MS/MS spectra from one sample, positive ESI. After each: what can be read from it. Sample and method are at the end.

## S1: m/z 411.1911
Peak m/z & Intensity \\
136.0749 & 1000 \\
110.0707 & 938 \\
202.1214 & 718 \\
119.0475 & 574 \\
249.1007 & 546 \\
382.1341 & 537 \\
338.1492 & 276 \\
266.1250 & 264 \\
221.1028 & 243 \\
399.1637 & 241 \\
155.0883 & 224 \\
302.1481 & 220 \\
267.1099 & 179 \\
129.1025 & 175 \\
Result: Tentative composition C23H27N2O5+. Retention 2.4 min.

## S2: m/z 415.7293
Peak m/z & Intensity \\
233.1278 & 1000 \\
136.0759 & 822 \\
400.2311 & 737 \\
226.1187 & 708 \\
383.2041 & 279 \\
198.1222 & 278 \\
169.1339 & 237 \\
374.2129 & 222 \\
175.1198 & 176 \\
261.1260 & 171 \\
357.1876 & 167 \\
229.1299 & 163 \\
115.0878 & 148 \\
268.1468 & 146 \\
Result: Small ions: 169.1339 C9H17N2O+, 136.0759 C8H10NO+. Commonly read as 136.0759 (tyrosine immonium), though other structures fit. Retention 2.4 min.

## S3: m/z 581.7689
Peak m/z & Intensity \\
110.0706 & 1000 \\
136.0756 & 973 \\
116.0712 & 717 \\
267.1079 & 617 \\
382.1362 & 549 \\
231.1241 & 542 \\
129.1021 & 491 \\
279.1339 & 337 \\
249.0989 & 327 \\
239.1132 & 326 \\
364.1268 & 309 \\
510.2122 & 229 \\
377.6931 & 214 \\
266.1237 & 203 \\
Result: Small ions: 116.0712 C5H10NO2+, 110.0706 C5H8N3+. Commonly read as 110.0706 (histidine immonium), though other structures fit. Retention 2.4 min.

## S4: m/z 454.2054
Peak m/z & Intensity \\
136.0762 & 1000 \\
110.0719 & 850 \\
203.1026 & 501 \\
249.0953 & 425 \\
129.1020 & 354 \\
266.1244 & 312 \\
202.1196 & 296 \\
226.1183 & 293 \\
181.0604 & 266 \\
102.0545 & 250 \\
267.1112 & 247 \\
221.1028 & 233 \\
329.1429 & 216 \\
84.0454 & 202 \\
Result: Small ions: 136.0762 C8H10NO+, 102.0545 C4H8NO2+. Commonly read as 136.0762 (tyrosine immonium), though other structures fit. Retention 2.4 min.

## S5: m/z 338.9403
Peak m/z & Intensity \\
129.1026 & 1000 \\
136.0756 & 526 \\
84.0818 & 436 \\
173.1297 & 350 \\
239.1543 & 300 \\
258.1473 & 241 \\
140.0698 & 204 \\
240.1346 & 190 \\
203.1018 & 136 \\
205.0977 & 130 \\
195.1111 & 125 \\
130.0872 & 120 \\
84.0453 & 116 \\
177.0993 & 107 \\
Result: Small ions: 129.1026 C6H13N2O+. Retention 2.3 min.

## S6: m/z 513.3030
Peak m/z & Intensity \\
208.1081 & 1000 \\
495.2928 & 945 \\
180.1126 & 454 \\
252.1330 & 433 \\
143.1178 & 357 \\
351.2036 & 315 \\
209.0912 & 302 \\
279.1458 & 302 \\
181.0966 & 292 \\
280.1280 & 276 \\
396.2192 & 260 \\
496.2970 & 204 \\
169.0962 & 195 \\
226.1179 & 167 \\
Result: Losses from the precursor: H2O to 495.2928. Retention 2.4 min.

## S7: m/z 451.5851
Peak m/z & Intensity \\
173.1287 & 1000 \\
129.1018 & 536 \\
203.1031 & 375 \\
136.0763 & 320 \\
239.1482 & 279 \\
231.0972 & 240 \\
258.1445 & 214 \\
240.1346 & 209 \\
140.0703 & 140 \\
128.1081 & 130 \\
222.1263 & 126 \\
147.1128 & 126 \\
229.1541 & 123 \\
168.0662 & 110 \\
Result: Small ions: 168.0662 C8H10NO3+, 147.1128 C6H15N2O2+, 136.0763 C8H10NO+. Commonly read as 136.0763 (tyrosine immonium), though other structures fit. Retention 2.3 min.

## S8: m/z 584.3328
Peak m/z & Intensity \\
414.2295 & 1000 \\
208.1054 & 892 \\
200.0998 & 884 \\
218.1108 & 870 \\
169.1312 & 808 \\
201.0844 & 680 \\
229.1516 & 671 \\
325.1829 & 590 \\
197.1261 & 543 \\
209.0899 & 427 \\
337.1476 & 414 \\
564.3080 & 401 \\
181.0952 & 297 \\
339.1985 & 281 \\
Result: Unknown. Retention 2.5 min.

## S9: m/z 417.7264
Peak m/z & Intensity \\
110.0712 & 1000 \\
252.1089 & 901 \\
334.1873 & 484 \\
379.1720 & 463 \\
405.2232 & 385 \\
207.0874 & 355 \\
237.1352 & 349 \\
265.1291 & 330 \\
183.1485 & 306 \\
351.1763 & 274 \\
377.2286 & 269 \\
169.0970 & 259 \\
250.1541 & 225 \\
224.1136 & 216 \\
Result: Small ions: 110.0712 C5H8N3+. Commonly read as 110.0712 (histidine immonium), though other structures fit. Retention 2.6 min.

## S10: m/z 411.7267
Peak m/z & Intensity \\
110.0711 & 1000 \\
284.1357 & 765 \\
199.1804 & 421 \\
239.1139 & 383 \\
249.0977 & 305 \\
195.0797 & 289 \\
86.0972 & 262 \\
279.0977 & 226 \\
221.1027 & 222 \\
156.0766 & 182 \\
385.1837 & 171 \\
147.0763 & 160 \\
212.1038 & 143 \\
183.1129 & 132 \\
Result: Small ions: 156.0766 C6H10N3O2+, 147.0763 C5H11N2O3+, 110.0711 C5H8N3+, 86.0972 C5H12N+. Commonly read as 110.0711 (histidine immonium), 86.0972 (leucine or isoleucine immonium), though other structures fit. Retention 2.5 min.

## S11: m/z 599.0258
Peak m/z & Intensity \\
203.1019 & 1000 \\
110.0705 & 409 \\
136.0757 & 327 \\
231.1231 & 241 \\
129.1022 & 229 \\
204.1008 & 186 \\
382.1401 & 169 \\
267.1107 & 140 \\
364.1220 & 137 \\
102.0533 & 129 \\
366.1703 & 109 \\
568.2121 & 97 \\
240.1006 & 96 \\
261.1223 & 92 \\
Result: Small ions: 136.0757 C8H10NO+, 129.1022 C6H13N2O+, 110.0705 C5H8N3+. Commonly read as 136.0757 (tyrosine immonium), 110.0705 (histidine immonium), though other structures fit. Retention 2.3 min.

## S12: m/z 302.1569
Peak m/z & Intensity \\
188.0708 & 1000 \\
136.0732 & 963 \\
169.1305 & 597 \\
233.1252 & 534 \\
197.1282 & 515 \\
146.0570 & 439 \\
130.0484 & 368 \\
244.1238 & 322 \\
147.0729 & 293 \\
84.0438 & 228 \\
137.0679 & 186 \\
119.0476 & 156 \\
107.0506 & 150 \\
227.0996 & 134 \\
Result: Small ions: 84.0438 C4H6NO+. Commonly read as 84.0438 (glutamate or glutamine fragment), though other structures fit. Retention 2.6 min.

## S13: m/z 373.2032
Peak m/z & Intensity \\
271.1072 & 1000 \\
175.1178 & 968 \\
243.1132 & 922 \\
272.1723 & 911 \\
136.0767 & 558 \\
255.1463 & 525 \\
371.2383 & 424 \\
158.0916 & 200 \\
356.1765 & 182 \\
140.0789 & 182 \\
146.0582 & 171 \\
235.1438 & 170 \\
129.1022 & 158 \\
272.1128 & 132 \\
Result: Losses from the precursor: NH3 to 356.1765. Small ions: 158.0916 C6H12N3O2+, 129.1022 C6H13N2O+. Retention 2.4 min.

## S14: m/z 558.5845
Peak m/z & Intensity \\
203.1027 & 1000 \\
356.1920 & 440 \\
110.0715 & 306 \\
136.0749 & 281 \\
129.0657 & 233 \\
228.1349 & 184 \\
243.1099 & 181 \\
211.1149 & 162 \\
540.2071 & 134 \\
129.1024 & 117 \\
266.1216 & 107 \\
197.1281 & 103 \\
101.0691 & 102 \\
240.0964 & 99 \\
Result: Small ions: 129.1024 C6H13N2O+, 129.0657 C5H9N2O2+. Retention 2.5 min.

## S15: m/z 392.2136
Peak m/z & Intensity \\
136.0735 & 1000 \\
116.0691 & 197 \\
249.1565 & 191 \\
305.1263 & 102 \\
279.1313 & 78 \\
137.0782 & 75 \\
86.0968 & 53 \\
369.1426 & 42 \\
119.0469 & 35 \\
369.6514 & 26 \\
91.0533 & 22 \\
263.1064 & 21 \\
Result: Small ions: 86.0968 C5H12N+. Retention 2.5 min.

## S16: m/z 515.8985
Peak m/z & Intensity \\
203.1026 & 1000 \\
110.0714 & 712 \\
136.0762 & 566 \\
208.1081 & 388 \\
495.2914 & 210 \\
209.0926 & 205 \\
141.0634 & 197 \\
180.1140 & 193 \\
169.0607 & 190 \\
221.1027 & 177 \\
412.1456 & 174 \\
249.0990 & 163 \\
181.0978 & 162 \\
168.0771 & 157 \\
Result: Small ions: 169.0607 C7H9N2O3+, 136.0762 C8H10NO+. Commonly read as 136.0762 (tyrosine immonium), though other structures fit. Retention 2.4 min.

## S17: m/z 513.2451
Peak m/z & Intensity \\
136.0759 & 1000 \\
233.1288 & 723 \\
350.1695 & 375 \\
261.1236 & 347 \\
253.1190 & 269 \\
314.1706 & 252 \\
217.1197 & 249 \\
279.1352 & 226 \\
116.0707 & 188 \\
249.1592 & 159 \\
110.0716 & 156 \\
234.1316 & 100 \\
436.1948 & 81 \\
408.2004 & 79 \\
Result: Small ions: 136.0759 C8H10NO+, 116.0707 C5H10NO2+. Commonly read as 136.0759 (tyrosine immonium), though other structures fit. Retention 2.6 min.

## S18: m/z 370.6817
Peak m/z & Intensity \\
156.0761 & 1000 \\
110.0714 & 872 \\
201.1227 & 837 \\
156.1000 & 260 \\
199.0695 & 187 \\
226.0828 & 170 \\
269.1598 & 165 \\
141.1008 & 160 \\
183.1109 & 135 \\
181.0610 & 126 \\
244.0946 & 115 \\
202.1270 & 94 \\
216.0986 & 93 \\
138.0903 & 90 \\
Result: Small ions: 156.0761 C6H10N3O2+. Retention 2.6 min.

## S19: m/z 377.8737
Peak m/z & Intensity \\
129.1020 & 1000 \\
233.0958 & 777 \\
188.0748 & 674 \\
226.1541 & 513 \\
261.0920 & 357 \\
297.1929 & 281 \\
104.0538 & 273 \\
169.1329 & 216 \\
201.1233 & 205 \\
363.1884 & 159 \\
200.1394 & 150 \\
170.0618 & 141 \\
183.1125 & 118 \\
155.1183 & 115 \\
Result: Small ions: 155.1183 C8H15N2O+. Retention 2.6 min.

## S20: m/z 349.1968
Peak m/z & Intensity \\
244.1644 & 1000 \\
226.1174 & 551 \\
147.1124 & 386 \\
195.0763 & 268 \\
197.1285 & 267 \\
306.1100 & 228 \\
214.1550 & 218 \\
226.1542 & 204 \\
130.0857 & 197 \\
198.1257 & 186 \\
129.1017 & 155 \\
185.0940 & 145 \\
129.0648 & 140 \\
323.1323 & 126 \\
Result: Small ions: 147.1124 C6H15N2O2+. Retention 2.3 min.

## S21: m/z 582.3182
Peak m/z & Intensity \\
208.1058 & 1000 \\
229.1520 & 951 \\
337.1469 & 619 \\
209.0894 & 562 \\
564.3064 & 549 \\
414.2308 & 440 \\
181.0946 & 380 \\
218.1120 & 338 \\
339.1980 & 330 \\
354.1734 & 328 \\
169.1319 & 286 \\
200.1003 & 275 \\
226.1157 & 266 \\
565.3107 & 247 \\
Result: Losses from the precursor: H2O to 564.3064. Retention 2.6 min.

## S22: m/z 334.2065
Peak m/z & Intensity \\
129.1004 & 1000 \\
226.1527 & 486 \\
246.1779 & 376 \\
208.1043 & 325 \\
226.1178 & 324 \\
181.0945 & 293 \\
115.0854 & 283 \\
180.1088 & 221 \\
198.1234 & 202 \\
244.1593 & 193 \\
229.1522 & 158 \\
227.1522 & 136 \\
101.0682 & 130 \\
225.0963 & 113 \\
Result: Not annotated. Retention 2.6 min.

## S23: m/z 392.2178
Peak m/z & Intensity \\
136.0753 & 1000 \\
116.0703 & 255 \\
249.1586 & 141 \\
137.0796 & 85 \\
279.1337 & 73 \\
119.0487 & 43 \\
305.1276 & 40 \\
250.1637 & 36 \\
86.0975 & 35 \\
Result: Tentatively Ile-Tyr-Pro, CCC(C)C(N)C(=O)NC(Cc1ccc(O)cc1)C(=O)N1CCCC1C(=O)O or a related isomer (C20H29N3O5, [M+H]+). Retention 2.5 min.
Structure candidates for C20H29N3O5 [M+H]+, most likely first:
- Leu-Tyr-Pro, CC(C)CC(N)C(=O)NC(Cc1ccc(O)cc1)C(=O)N1CCCC1C(=O)O: 0.06
- Ile-Tyr-Pro, CCC(C)C(N)C(=O)NC(Cc1ccc(O)cc1)C(=O)N1CCCC1C(=O)O: 0.04
- not listed: 0.90
Peaks:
- 116.0703 C5H10NO2+
- 119.0487 C8H7O+
- 136.0753 C8H10NO+
- 249.1586 C14H21N2O2+ loss of C6H9NO3
- 279.1337 C14H19N2O4+ loss of C6H11NO

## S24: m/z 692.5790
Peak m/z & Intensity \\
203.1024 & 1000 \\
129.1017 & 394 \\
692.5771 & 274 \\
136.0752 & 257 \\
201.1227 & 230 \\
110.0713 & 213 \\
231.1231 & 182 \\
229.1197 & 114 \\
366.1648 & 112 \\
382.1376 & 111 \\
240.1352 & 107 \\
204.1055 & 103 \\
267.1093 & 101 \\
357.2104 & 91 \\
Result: Small ions: 110.0713 C5H8N3+. Commonly read as 110.0713 (histidine immonium), though other structures fit. Retention 2.3 min.

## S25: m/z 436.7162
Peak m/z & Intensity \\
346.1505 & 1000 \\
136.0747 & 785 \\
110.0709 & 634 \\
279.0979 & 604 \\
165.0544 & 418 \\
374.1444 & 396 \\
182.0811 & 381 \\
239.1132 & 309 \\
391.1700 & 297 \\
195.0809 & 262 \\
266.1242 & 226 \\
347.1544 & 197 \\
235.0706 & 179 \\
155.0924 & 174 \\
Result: Small ions: 155.0924 C6H11N4O+, 110.0709 C5H8N3+. Commonly read as 110.0709 (histidine immonium), though other structures fit. Retention 2.4 min.

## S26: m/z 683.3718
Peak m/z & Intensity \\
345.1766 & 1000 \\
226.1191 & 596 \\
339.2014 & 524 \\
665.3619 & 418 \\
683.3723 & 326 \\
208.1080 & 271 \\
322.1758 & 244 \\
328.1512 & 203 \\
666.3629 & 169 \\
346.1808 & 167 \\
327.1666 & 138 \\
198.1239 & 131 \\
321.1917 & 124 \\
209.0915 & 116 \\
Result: Losses from the precursor: H2O to 665.3619. Formula candidates: C29H55N4O14+ (score 0.33, explains 93%). Retention 2.5 min.

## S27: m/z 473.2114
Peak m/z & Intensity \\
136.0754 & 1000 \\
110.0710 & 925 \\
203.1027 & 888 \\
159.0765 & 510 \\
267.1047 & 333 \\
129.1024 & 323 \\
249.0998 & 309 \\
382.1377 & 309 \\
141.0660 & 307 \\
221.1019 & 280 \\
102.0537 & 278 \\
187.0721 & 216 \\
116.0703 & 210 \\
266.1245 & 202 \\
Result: Small ions: 159.0765 C6H11N2O3+, 141.0660 C6H9N2O2+, 129.1024 C6H13N2O+, 116.0703 C5H10NO2+, 110.0710 C5H8N3+. Commonly read as 110.0710 (histidine immonium), though other structures fit. Retention 2.4 min.

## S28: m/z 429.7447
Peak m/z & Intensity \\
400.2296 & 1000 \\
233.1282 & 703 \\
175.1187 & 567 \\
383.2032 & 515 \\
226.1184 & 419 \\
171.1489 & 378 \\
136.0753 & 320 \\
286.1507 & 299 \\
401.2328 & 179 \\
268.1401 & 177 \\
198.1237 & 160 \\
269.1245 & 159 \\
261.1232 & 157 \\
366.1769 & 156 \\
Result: No annotation. Retention 2.6 min.

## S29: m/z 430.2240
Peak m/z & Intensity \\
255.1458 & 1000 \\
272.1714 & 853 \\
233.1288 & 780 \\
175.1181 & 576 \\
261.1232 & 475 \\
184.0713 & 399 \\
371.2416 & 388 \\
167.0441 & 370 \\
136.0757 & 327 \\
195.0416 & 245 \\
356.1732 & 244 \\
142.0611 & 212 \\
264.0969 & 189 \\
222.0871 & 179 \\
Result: Small ions: 142.0611 C5H8N3O2+, 136.0757 C8H10NO+. Commonly read as 136.0757 (tyrosine immonium), though other structures fit. Retention 2.5 min.

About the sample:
Species: Homo sapiens
Acquired on: maXis
Study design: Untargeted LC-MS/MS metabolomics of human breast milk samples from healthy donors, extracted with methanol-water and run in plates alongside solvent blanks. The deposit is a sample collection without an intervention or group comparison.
Clinical group: healthy
Method: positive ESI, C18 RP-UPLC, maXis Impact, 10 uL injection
Extract: methanol-water (4:1)
Material: breast milk
